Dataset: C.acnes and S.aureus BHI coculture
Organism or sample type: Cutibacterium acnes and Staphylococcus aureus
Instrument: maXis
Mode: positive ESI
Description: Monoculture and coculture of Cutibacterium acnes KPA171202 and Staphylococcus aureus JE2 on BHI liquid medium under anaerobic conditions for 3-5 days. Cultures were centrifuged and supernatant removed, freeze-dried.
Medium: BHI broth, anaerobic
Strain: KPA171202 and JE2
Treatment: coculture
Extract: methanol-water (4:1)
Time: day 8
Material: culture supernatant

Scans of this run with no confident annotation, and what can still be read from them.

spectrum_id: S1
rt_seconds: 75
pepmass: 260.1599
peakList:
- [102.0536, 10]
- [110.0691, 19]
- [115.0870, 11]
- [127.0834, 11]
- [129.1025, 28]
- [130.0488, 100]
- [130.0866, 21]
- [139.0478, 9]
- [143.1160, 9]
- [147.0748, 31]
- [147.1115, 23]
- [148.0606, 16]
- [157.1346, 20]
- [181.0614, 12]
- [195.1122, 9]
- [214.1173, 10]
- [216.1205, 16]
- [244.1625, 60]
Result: Best ion formula, uncertain: C11H22N3O4+. This ion alone may not settle the call. Estimated probability 0.58.
Fragment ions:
  102.0536: C4H8NO2+
  115.0870: C5H11N2O+
  129.1025: C6H13N2O+
  130.0488: C5H8NO3+
  130.0866: C6H12NO2+
  147.0748: C5H11N2O3+
  147.1115: C6H15N2O2+
  148.0606: C5H10NO4+
  195.1122: C10H15N2O2+
  214.1173: C9H16N3O3+

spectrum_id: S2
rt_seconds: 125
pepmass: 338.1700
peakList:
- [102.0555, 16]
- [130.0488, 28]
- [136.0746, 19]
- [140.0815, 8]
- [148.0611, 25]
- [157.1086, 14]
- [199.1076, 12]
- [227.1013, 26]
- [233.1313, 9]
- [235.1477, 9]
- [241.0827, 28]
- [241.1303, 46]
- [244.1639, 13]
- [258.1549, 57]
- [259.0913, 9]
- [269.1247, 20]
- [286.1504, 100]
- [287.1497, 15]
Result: Low-mass fragments fit 148.0611 C6H6N5+, 130.0488 C5H8NO3+.

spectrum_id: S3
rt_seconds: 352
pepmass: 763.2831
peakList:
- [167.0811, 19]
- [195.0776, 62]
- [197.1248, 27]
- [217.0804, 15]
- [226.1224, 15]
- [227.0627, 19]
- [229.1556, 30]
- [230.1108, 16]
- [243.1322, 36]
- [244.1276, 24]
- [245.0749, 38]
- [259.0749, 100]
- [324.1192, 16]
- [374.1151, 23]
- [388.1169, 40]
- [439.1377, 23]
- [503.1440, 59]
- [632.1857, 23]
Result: Low-mass fragments fit 167.0811 C8H11N2O2+.

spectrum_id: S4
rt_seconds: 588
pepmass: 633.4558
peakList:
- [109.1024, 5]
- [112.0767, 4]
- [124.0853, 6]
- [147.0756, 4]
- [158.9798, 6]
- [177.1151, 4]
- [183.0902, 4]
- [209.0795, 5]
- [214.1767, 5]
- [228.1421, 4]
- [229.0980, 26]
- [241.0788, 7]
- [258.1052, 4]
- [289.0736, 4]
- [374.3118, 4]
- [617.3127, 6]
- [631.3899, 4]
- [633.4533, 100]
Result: Best ion formula, uncertain: C32H66NaO10+. This ion alone may not settle the call.
